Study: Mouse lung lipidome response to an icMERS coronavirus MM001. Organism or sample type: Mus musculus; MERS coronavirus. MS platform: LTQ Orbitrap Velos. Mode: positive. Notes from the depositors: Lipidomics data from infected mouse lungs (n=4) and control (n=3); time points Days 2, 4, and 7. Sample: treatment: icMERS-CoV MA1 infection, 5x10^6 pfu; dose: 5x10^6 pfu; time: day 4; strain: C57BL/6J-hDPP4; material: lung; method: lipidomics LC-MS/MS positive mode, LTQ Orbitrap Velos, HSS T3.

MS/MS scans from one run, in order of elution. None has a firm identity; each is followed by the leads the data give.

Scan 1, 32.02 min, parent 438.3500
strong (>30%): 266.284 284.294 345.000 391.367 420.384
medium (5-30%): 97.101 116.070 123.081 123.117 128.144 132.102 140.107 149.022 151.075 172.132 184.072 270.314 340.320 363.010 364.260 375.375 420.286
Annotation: By mass alone: 128.144 C8H18N+, 123.117 C9H15+, 116.070 C5H10NO2+, 97.101 C7H13+.

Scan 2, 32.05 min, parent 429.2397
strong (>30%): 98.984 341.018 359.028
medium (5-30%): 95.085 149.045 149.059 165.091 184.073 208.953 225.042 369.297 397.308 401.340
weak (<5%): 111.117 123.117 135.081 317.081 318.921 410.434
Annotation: Likely siloxane background ion. Confidence 0.95.

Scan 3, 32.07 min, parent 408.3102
strong (>30%): 109.101 [C8H13+] 123.117 [C9H15+] 391.357
medium (5-30%): 95.085 [C7H11+] 97.026 97.101 [C7H13+] 111.117 [C8H15+] 121.101 [C9H13+] 123.080 [C8H11O+] 124.120 128.143 135.117 [C10H15+] 137.131 [C10H17+] 151.148 [C11H19+] 163.149 [C12H19+] 184.072 345.351 347.170 363.361 373.347 380.388 390.336
Annotation: Best ion formula, uncertain: C24H42NO4+. Confidence 0.57.

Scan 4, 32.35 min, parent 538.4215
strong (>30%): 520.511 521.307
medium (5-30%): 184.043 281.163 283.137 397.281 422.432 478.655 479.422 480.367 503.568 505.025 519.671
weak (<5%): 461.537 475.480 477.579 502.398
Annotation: Ion formula C28H61NO6P+; adduct and structure open. This scan alone may not settle the call.

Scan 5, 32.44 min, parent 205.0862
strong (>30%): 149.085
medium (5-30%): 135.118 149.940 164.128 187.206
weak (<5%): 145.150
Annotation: Unknown.

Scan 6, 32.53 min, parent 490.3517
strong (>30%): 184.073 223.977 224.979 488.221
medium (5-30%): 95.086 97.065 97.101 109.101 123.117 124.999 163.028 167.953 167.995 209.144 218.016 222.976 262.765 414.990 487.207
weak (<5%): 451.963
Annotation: By mass alone: 123.117 C9H15+, 109.101 C8H13+, 97.101 C7H13+, 95.086 C7H11+.

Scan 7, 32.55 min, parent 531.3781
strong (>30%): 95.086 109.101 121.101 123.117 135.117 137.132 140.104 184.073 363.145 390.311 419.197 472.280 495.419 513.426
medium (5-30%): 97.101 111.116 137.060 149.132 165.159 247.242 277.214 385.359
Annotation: By mass alone: 137.132 C10H17+, 135.117 C10H15+, 123.117 C9H15+, 121.101 C9H13+, 111.116 C8H15+, 109.101 C8H13+, 97.101 C7H13+, 95.086 C7H11+.

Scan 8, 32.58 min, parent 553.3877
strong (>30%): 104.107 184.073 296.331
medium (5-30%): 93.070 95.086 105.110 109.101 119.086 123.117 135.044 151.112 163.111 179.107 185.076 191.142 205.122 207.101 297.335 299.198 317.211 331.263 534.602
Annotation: By mass alone: 123.117 C9H15+, 119.086 C9H11+, 109.101 C8H13+, 104.107 C5H14NO+, 95.086 C7H11+, 93.070 C7H9+. Often a marker: 104.107 (choline); isomers are possible.
